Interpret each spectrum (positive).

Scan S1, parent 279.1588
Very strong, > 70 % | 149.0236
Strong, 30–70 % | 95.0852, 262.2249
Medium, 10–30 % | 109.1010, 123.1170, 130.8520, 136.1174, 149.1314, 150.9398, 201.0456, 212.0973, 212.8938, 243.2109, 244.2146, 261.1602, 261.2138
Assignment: Assigned ions: 149.0236 C8H5O3+, 95.0852 C7H11+. C16H23O4+; most likely C16H22O4 as [M+H]+. No structure assigned. Elutes at 2075 s.

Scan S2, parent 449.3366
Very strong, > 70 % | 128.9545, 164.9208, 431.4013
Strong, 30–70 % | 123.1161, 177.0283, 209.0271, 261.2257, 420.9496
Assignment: Tentative composition C26H45N2O4+. A better scan would help confirm this. Elutes at 2082 s.

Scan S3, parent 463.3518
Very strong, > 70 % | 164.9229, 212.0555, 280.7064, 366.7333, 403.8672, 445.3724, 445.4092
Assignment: Tentative composition C27H47N2O4+. A better scan would help confirm this. Elutes at 2085 s.

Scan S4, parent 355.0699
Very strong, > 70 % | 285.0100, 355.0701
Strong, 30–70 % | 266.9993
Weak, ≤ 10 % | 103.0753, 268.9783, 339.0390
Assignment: Reads as siloxane background ion. Elutes at 2089 s.

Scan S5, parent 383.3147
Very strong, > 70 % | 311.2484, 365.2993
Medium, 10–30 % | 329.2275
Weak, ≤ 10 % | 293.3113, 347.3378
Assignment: Composition C23H43O4+; not identified further. A better scan would help confirm this. Much of the strong signal is not assigned to this ion. Elutes at 2108 s.

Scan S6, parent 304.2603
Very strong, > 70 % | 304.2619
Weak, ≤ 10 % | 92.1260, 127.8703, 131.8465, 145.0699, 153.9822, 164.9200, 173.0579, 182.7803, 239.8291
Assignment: Composition C18H35NNaO+; not identified further. This ion alone may not settle the call. Elutes at 2111 s.

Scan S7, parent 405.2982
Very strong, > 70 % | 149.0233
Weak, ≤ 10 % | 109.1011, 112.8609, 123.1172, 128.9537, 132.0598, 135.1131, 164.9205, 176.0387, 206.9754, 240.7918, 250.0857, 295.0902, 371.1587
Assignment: Tentative composition C25H41O4+. A better scan would help confirm this. Elutes at 2126 s.

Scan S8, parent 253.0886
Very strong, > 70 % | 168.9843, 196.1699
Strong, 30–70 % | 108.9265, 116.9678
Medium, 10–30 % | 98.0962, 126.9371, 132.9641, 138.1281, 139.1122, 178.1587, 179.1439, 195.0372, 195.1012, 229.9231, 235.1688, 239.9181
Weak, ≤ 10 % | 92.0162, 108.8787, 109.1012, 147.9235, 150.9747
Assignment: Low-mass fragments fit 139.1122 C9H15O+, 109.1012 C8H13+. Elutes at 2150 s.

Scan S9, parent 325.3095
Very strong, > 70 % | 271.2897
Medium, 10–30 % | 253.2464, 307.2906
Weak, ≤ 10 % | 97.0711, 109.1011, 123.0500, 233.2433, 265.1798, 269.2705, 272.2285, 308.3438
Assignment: Composition C21H41O2+; not identified further. A better scan would help confirm this. Much of the strong signal is not assigned to this ion. Elutes at 2165 s.

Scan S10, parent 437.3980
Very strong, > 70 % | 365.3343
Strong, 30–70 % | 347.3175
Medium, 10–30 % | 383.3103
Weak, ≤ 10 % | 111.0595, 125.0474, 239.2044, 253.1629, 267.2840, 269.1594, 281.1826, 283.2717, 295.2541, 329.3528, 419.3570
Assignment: Tentative composition C28H53O3+. A better scan would help confirm this. Much of the strong signal is not assigned to this ion. Elutes at 2178 s.

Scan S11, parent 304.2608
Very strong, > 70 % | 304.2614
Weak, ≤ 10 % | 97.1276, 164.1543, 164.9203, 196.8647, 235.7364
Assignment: Composition C18H35NNaO+; not identified further. This ion alone may not settle the call. Elutes at 2188 s.

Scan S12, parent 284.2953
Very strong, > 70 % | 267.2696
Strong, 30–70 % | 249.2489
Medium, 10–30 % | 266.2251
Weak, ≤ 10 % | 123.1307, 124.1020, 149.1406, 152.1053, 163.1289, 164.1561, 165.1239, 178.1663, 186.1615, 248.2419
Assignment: Tentative composition C18H38NO+. A better scan would help confirm this. Elutes at 2193 s.

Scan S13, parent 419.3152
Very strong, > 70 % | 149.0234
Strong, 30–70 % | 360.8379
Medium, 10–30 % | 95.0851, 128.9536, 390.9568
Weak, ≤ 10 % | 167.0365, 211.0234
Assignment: C26H43O4+; most likely C26H42O4 as [M+H]+. No structure assigned. Class: Benzene and substituted derivatives. A better scan would help confirm this. Elutes at 2196 s.
Chance of each structure for C26H42O4 [M+H]+: Diisononyl phthalate, CC(C)CCCCCCOC(=O)c1ccccc1C(=O)OCCCCCCC(C)C, p=0.30 | 2-(16-methylheptadecoxycarbonyl)benzoic acid, CC(C)CCCCCCCCCCCCCCCOC(=O)c1ccccc1C(=O)O, p=0.04 | Octyl decyl phthalate, CCCCCCCCCCOC(=O)c1ccccc1C(=O)OCCCCCCCC, p=0.03 | none of these, p=0.63

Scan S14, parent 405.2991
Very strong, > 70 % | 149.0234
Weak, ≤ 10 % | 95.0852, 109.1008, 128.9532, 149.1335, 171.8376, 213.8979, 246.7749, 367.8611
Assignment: Tentative composition C25H41O4+. Class: Benzene and substituted derivatives. Elutes at 2197 s.

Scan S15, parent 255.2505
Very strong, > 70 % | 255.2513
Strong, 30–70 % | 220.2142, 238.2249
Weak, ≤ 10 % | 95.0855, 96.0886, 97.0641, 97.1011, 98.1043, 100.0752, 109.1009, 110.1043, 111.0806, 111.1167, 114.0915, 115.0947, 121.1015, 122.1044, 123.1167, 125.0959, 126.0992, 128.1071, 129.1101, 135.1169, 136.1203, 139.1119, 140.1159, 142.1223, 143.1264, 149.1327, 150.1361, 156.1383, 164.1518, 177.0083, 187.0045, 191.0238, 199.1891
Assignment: Composition C16H32NO+; not identified further. What was isolated is the M+1 isotope of that ion. Elutes at 2199 s.

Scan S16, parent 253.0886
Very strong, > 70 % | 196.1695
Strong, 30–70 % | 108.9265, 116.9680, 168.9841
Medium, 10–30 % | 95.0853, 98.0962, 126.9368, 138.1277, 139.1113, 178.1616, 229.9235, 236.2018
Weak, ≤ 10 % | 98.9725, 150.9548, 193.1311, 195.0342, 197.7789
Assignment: Low-mass fragments fit 95.0853 C7H11+. Elutes at 2215 s.

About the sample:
Organism: Homo sapiens
Mass spectrometer: LTQ Orbitrap Velos
Study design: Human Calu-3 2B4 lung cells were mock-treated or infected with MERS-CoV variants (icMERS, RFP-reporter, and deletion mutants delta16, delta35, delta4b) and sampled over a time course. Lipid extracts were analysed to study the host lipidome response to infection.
This injection: method: lipidomics, positive mode; time: 3 hours; treatment: MERS-CoV expressing RFP infection; material: Calu-3 2B4 cells
Study: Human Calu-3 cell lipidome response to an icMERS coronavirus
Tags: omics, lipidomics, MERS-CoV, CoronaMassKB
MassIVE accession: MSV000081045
